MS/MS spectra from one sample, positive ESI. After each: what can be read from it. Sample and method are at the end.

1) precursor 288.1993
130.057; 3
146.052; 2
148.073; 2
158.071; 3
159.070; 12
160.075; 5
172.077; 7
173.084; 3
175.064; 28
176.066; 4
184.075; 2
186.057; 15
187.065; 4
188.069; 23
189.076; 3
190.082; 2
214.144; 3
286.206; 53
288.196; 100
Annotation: Best ion formula, uncertain: C18H26NO2+. Observed at 4.7 min.

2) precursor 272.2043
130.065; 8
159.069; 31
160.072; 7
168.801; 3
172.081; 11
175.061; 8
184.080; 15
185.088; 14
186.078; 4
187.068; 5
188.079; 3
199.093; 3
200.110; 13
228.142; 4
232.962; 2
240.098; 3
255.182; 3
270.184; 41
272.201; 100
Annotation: Best ion formula, uncertain: C18H26NO+. This scan alone may not settle the call. Observed at 4.7 min.

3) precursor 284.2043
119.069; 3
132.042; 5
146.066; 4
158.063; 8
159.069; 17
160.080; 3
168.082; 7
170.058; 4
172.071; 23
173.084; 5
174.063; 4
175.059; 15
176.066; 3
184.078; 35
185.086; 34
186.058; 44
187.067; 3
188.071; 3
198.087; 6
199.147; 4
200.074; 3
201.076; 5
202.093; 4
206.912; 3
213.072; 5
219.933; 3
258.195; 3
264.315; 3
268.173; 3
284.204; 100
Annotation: Best ion formula, uncertain: C19H26NO+. This scan alone may not settle the call. Observed at 4.7 min.

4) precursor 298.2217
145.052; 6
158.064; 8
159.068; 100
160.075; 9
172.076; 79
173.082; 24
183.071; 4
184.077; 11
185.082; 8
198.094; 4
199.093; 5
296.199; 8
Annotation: Tentatively CCCCCCCCC=CCc1cc(=O)c2ccccc2[nH]1 or a related isomer (C20H27NO, [M+H]+). Likely class: Quinolines and derivatives. Estimated probability 0.52. Observed at 4.8 min.
Possible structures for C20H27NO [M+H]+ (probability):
  CCCCCCCCC=CCc1cc(=O)c2ccccc2[nH]1, p=52%
  2-[(E)-dec-1-enyl]-1-methylquinolin-4-one, CCCCCCCCC=Cc1cc(=O)c2ccccc2n1C, p=6%
  2-octyl-1-prop-1-enylquinolin-4-one, CC=Cn1c(CCCCCCCC)cc(=O)c2ccccc21, p=4%
  other, p=38%
Fragment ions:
  m/z 160.075 C10H10NO+
  m/z 172.076 C11H10NO+
  m/z 184.077 C12H10NO+

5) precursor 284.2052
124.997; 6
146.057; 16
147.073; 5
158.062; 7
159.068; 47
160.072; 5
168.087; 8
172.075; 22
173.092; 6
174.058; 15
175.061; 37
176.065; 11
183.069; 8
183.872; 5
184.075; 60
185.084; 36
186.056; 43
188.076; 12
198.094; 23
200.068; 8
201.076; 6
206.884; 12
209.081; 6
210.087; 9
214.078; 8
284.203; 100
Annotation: Reads as calcium adduct ion (CaC13H30N3O+). Estimated probability 0.91. Observed at 4.8 min.

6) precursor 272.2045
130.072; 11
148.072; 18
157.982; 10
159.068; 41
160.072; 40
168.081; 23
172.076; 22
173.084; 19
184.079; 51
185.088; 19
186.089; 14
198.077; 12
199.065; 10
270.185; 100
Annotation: Best ion formula, uncertain: C18H26NO+. This scan alone may not settle the call. Observed at 4.8 min.

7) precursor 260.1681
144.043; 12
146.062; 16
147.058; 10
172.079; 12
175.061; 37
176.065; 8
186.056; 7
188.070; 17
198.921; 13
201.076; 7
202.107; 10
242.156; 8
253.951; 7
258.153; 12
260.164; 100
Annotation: Best ion formula, uncertain: C16H22NO2+. This scan alone may not settle the call. Observed at 4.8 min.

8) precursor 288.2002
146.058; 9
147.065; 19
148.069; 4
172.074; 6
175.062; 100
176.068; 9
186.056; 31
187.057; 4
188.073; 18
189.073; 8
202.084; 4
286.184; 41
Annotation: Reads as calcium adduct ion (CaC17H30N+). Estimated probability 0.56. Observed at 4.8 min.

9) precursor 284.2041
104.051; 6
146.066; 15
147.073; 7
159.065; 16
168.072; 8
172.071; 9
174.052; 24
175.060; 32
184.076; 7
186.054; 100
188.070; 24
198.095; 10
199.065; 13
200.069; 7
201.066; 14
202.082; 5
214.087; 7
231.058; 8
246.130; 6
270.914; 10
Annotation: Reads as calcium adduct ion (CaC13H30N3O+). Estimated probability 0.91. Observed at 4.9 min.

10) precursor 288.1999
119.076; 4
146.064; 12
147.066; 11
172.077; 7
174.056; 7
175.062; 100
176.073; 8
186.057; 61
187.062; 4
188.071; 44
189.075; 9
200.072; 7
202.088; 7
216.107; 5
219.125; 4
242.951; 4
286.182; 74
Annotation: Reads as calcium adduct ion (CaC17H30N+). Estimated probability 0.56. Observed at 4.9 min.

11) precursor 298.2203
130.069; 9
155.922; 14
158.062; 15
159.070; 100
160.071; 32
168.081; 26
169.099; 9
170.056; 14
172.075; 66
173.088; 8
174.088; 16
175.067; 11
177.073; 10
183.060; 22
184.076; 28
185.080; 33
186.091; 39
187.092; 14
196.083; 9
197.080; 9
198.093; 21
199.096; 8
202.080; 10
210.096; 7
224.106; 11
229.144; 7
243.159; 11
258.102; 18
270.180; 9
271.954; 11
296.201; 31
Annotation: Best ion formula, uncertain: C20H28NO+. This scan alone may not settle the call. Observed at 4.9 min.

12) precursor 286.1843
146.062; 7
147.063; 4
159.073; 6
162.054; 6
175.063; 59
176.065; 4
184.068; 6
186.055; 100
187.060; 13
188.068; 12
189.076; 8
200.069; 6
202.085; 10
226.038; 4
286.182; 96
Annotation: Reads as calcium adduct ion (CaC15H29NNa+). Estimated probability 0.79. Observed at 5.0 min.

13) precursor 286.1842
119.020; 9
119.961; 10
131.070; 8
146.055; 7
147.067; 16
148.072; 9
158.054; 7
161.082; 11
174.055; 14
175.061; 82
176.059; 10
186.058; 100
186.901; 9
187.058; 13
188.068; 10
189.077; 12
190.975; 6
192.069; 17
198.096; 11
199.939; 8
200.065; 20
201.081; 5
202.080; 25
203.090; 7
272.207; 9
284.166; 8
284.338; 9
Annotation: Best ion formula, uncertain: C18H24NO2+. This scan alone may not settle the call. Observed at 5.1 min.

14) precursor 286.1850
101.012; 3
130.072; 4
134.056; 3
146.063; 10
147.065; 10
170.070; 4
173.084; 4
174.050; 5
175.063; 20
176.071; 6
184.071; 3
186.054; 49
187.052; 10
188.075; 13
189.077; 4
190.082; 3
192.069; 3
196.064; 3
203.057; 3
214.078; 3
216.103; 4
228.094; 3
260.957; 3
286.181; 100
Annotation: Reads as calcium adduct ion (CaC15H29NNa+). Estimated probability 0.79. Observed at 5.2 min.

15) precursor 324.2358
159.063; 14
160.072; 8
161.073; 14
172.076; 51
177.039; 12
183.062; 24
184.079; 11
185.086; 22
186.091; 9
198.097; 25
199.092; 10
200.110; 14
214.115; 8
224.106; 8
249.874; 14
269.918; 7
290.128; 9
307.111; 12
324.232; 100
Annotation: Best ion formula, uncertain: C22H30NO+. This scan alone may not settle the call. Much of the strong signal is not assigned to this ion. Observed at 5.2 min.

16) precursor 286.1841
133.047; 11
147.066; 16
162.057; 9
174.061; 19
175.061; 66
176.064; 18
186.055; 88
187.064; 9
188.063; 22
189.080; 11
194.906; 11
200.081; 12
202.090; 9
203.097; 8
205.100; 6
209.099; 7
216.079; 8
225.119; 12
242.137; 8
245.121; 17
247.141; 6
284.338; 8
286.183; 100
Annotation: Likely formula C18H23NO2 ([M+H]+, ion C18H24NO2+). This scan alone may not settle the call. Estimated probability 0.75. Observed at 5.3 min.
Possible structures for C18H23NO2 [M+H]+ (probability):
  1-hydroxy-2-(non-1-en-1-yl)quinolin-4-one, CCCCCCCC=Cc1cc(=O)c2ccccc2n1O, p=27%
  CCCCCCCC=Cc1[nH]c2ccccc2c(=O)c1O (in silico), p=5%
  other, p=68%
Fragment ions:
  m/z 186.055 C11H8NO2+
  m/z 205.100 C16H13+ loss of C2H11NO2
  m/z 286.183 precursor

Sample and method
Organism: Pseudomonas aeruginosa
Instrument: microTOF LC
Preparation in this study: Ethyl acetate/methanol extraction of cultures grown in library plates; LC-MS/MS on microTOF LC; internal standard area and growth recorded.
Strain: PA14
Extract: ethyl acetate/methanol
Genotype: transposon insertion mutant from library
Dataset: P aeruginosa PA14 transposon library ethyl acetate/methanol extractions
